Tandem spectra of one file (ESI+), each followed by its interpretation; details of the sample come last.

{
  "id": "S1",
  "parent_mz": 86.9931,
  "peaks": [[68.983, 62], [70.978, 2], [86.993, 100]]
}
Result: Likely inorganic or metal-containing ion. This scan alone may not settle the call. Observed at 21.1 min.

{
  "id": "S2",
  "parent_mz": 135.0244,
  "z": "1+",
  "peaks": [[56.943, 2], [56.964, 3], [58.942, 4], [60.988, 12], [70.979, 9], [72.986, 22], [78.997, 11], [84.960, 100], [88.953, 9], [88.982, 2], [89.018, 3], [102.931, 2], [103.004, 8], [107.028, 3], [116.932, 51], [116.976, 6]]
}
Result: Likely inorganic or metal-containing ion. Observed at 21.0 min.

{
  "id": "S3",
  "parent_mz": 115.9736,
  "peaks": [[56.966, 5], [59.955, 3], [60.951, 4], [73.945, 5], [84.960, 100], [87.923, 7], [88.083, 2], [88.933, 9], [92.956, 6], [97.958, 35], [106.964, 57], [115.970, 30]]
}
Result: Likely inorganic or metal-containing ion. Observed at 19.2 min.

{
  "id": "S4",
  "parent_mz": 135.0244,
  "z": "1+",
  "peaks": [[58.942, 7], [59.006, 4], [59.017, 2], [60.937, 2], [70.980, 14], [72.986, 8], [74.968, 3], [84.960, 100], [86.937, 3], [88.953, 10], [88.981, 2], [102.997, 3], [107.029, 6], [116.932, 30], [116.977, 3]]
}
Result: Likely inorganic or metal-containing ion. Observed at 19.4 min.

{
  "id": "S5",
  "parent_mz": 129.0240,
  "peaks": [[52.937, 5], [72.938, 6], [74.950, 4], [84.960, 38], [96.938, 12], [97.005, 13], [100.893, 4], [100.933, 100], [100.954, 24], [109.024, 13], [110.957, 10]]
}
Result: Likely inorganic or metal-containing ion. Observed at 23.7 min.

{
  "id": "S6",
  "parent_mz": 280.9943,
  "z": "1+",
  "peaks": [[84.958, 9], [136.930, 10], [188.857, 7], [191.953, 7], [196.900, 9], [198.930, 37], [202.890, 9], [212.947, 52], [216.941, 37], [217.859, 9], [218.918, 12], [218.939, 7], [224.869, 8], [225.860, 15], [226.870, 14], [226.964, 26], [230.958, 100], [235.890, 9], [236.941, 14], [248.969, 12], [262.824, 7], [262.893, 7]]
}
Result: Likely inorganic or metal-containing ion. Observed at 22.2 min.

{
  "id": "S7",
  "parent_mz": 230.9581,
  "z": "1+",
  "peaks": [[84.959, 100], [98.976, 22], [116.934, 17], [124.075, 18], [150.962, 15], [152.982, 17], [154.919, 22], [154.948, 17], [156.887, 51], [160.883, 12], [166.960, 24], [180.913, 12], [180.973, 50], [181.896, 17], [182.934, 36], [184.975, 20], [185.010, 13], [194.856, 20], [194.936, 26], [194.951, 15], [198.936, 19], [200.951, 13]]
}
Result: Precursor loses 2 H2O to 194.936. Observed at 20.0 min.

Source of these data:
Source: Mus musculus
Acquired on: 6545 Q-TOF LC/MS
Study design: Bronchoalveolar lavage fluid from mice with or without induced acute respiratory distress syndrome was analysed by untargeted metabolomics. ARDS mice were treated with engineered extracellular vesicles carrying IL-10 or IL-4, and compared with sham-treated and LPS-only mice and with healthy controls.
Latitude and longitude as deposited: 40.00 N, 83.02 W
Extract: chloroform-methanol-water (1:3:1)
Treatment: LPS, no vesicle treatment
Material: bronchoalveolar lavage fluid
Health: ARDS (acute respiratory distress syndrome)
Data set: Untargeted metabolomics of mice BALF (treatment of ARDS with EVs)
Tags: BALF, Mouse, ARDS, Lung inflammation, Extracellular vesicles
MassIVE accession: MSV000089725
